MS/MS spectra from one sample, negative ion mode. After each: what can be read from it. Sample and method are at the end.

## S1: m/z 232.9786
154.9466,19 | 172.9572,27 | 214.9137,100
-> Likely inorganic or metal-containing ion. The spectrum may be mixed. It comes off at 15.3 min. CE 30.

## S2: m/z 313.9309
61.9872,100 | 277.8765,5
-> Likely inorganic or metal-containing ion. It comes off at 15.3 min. CE 30.

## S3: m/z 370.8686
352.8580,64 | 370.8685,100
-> Likely inorganic or metal-containing ion. A better scan would help confirm this. It comes off at 15.3 min. CE 30.

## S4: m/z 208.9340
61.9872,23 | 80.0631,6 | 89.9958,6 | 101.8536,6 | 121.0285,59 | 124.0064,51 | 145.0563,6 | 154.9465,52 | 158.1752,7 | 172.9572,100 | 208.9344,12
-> Likely metal adduct ion. It comes off at 15.3 min. CE 30.

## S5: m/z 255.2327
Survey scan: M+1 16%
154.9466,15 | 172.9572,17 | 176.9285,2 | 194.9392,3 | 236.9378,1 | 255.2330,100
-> Best ion formula, uncertain: C16H31O2-. It comes off at 15.3 min. CE 30.

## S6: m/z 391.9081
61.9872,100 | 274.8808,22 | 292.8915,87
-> Likely inorganic or metal-containing ion. It comes off at 15.3 min. CE 30.

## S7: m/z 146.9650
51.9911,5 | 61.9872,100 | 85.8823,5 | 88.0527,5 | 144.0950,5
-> Likely inorganic or metal-containing ion. It comes off at 15.4 min. CE 30.

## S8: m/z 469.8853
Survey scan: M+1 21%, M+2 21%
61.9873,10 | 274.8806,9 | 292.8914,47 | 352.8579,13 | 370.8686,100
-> Likely inorganic or metal-containing ion. It comes off at 15.4 min. CE 30.

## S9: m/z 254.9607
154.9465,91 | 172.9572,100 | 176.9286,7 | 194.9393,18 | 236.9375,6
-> Likely inorganic or metal-containing ion. The spectrum may be mixed. It comes off at 15.4 min. CE 30.

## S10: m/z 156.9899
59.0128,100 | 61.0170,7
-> Mass differences fit H3PO4 to 59.0128. Formula: undetermined. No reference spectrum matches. The spectrum may be mixed. It comes off at 15.4 min. CE 30.

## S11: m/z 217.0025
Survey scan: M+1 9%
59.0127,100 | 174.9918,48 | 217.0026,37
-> Mass differences fit C2H2O to 174.9918. Formula candidates: C4H11O6P2- 0.33. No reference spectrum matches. It comes off at 15.4 min. CE 30.

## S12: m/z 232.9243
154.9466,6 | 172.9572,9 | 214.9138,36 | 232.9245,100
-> Likely inorganic or metal-containing ion. It comes off at 15.4 min. CE 30.

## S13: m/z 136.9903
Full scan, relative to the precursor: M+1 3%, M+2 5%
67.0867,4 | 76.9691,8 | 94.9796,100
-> Best ion formula, uncertain: C3H5O4S-. It comes off at 15.4 min. CE 30.
Peak assignments: 76.9691 CHO2S- (loss of C2H4O2); 94.9796 CH3O3S- (loss of C2H2O)

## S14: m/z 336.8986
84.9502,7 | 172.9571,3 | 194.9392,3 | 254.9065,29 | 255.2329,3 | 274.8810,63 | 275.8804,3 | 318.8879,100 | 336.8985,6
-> Likely inorganic or metal-containing ion. It comes off at 15.4 min. CE 30.

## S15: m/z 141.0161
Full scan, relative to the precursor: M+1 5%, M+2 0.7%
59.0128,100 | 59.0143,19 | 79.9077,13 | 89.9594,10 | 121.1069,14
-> Formula: undetermined. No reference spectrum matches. It comes off at 15.4 min. CE 30.

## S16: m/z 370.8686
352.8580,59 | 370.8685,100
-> Likely inorganic or metal-containing ion. It comes off at 15.4 min. CE 30.

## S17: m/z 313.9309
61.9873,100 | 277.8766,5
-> Likely inorganic or metal-containing ion. It comes off at 15.4 min. CE 30.

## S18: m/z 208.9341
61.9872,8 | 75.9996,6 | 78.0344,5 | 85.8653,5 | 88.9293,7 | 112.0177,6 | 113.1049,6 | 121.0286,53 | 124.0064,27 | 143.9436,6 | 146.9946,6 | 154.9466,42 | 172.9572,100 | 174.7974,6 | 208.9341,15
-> Likely metal adduct ion. It comes off at 15.4 min. CE 30.

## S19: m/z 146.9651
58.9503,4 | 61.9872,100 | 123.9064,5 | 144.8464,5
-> Likely inorganic or metal-containing ion. It comes off at 15.4 min. CE 30.

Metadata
Sample origin: Mus musculus
Acquired on: Thermo Q Exactive HF-X Orbitrap
Preparation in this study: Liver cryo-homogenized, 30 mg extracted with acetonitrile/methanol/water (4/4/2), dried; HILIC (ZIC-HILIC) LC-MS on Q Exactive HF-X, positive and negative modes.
Genotype: wild type
Treatment: fed (control)
Material: Liver
Method: HILIC negative mode
Extract: acetonitrile/methanol/water 4/4/2
Project: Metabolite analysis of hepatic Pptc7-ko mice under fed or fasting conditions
